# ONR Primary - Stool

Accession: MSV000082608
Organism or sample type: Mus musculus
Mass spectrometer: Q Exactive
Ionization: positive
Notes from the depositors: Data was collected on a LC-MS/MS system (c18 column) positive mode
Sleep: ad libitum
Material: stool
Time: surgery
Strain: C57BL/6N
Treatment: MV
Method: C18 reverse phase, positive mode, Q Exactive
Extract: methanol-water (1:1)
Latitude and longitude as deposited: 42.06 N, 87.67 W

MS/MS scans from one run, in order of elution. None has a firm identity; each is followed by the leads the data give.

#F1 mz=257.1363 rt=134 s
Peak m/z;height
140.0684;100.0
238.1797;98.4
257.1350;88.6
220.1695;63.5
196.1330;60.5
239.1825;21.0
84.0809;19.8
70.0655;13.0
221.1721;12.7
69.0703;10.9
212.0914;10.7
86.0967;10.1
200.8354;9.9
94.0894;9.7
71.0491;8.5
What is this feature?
Fragments with one fitting formula: 86.0967 C5H12N+, 84.0809 C5H10N+, 71.0491 C4H7O+, 70.0655 C4H8N+, 69.0703 C5H9+. No confident formula. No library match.

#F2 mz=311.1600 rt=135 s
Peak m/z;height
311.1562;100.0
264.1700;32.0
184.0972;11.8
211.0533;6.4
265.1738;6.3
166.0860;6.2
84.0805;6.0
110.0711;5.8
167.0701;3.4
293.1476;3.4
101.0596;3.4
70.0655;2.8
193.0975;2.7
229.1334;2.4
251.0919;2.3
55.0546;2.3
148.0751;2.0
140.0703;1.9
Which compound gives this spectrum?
Fragments with one fitting formula: 140.0703 C7H10NO2+, 110.0711 C5H8N3+, 101.0596 C5H9O2+, 84.0805 C5H10N+, 70.0655 C4H8N+, 55.0546 C4H7+. No confident formula. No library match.

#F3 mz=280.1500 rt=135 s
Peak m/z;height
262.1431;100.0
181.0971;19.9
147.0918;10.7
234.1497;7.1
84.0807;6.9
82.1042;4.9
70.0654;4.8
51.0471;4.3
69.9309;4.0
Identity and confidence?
Fragments with one fitting formula: 84.0807 C5H10N+. No confident formula. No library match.

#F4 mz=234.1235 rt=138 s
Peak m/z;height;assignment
234.1237;100.0;precursor
146.0598;48.1;C9H8NO+ (loss of C3H8N2O)
192.0650;22.7;
147.0631;11.1;
216.1144;9.2;
193.0693;5.0;
70.0652;3.2;C4H8N+
203.0813;2.9;C11H11N2O2+ (loss of CH5N)
179.0812;2.3;C9H11N2O2+ (loss of C3H5N)
150.0546;2.3;C8H8NO2+ (loss of C4H8N2)
84.0805;2.0;C5H10N+
198.1041;1.7;
205.0974;1.7;
107.0491;1.6;
176.0703;1.5;
142.9185;1.5;
85.0762;1.3;
96.9037;1.3;
Best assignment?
Tentative composition C12H16N3O2+. A better scan would help confirm this.

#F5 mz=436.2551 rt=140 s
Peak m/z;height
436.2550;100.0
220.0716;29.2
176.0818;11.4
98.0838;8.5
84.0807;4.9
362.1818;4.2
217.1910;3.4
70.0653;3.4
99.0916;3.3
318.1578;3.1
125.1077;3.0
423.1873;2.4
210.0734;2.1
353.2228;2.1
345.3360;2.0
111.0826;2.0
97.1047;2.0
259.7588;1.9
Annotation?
Fragments with one fitting formula: 125.1077 C7H13N2+, 99.0916 C5H11N2+, 84.0807 C5H10N+, 70.0653 C4H8N+. No confident formula. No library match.

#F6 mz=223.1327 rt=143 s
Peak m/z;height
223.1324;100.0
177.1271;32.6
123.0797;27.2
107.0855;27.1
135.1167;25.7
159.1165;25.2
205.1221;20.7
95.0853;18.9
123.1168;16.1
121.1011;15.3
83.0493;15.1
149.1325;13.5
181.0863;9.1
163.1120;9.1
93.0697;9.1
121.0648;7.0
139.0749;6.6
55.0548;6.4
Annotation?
Neutral losses: H2O to 205.1221, CH2O2 to 177.1271, CH2O2 + H2O to 159.1165, C2H2O3 to 149.1325. Fragments with one fitting formula: 163.1120 C11H15O+, 159.1165 C12H15+, 149.1325 C11H17+, 135.1167 C10H15+, 123.1168 C9H15+, 121.1011 C9H13+, 121.0648 C8H9O+, 107.0855 C8H11+, 95.0853 C7H11+, 93.0697 C7H9+, 83.0493 C5H7O+, 55.0548 C4H7+. No confident formula. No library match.

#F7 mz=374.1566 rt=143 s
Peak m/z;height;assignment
374.1584;100.0;precursor
233.0662;25.8;C10H12NNaO4+•
84.0809;12.5;C5H10N+
352.6880;7.8;
86.0970;7.6;C5H12N+
70.0653;7.3;C4H8N+
185.1875;6.9;
104.8972;6.7;
72.0815;6.6;C4H10N+
214.0629;6.3;
84.8887;5.7;
57.0155;4.8;
What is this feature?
Tentative composition C18H25NNaO6+. A better scan would help confirm this.
Ranked candidates for C18H25NO6 [M+Na]+: Retrorsine, CC=C1CC(C)C(O)(CO)C(=O)OCC2=CCN3CCC(OC1=O)C23 0.21 | Jacobine, CC1CC2(OC2C)C(=O)OC2CCN3CC=C(COC(=O)C1(C)O)C23 0.09 | O=C(O)CCCCCCCC(=O)NC(Cc1ccc(O)cc1)C(=O)O (in silico) 0.03 | other 0.67

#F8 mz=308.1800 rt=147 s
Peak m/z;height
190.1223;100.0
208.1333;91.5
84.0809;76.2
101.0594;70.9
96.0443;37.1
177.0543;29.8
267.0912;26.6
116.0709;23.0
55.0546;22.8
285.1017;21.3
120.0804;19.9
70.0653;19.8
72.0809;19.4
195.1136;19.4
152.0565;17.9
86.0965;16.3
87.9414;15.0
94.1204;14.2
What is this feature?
Fragments with one fitting formula: 120.0804 C8H10N+, 116.0709 C5H10NO2+, 96.0443 C5H6NO+, 86.0965 C5H12N+, 84.0809 C5H10N+, 72.0809 C4H10N+, 70.0653 C4H8N+, 55.0546 C4H7+. No confident formula. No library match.
